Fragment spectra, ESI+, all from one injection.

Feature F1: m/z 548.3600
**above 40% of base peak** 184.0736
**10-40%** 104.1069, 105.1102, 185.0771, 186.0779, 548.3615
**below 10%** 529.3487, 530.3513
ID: Tentative composition C28H53NO7P+. What was isolated is the M+2 isotope of that ion. Elutes at 437 s.

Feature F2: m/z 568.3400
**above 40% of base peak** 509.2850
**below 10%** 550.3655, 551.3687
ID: Ion formula C28H52NNaO7P+; adduct and structure open. A better scan would help confirm this. Elutes at 446 s.

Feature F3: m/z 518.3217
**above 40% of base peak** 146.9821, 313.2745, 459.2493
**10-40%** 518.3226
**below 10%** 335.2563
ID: Tentatively the lipid LPC 16:0 (C24H50NO7P, [M+Na]+). Elutes at 439 s.
Peak assignments: 146.9821 = C2H5NaO4P+ | 313.2745 = C19H37O3+ | 459.2493 = C21H41NaO7P+ | 518.3226 = C24H50NNaO7P+ (precursor)

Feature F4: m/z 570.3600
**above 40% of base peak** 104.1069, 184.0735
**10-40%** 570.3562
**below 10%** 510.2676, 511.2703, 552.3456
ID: Small ions: 104.1069 C5H14NO+. Ranked ion formulas (unconfirmed): C37H48NO4+ 0.42. Elutes at 439 s.

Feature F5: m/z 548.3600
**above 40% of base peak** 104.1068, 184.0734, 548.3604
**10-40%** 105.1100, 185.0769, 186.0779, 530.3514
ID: Precursor loses H2O to 530.3514. Small ions: 104.1068 C5H14NO+. Elutes at 446 s.

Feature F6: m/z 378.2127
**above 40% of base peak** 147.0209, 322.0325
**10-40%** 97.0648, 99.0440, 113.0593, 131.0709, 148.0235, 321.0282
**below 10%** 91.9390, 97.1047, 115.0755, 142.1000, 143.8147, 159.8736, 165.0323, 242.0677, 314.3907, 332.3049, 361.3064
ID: Small ions: 131.0709 C6H11O3+, 115.0755 C6H11O2+, 99.0440 C5H7O2+, 97.0648 C6H9O+. Elutes at 450 s.

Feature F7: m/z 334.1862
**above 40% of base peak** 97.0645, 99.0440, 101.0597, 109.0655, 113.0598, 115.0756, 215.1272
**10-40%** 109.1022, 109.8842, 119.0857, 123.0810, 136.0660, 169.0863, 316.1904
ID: C15H28NO7+; most likely C15H24O7 as [M+NH4]+. No structure assigned. A better scan would help confirm this. Elutes at 446 s.
Peak assignments: 97.0645 = C6H9O+ | 99.0440 = C5H7O2+ | 101.0597 = C5H9O2+ | 109.0655 = C7H9O+ | 109.1022 = C8H13+ | 113.0598 = C6H9O2+ | 115.0756 = C6H11O2+ | 119.0857 = C9H11+ | 123.0810 = C8H11O+ | 169.0863 = C9H13O3+ | 215.1272 = C11H19O4+

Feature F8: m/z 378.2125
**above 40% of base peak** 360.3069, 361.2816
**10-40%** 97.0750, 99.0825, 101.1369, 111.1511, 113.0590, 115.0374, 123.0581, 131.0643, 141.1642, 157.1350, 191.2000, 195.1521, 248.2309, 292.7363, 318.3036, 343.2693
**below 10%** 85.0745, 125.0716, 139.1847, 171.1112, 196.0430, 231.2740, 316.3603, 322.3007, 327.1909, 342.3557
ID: Small ions: 141.1642 C10H21+, 125.0716 C6H9N2O+. Elutes at 441 s.

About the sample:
Organism: Homo sapiens
Instrument: LTQ Velos ETD
Material: blood plasma
Method: LC-MS/MS lipidomics, positive mode
Clinical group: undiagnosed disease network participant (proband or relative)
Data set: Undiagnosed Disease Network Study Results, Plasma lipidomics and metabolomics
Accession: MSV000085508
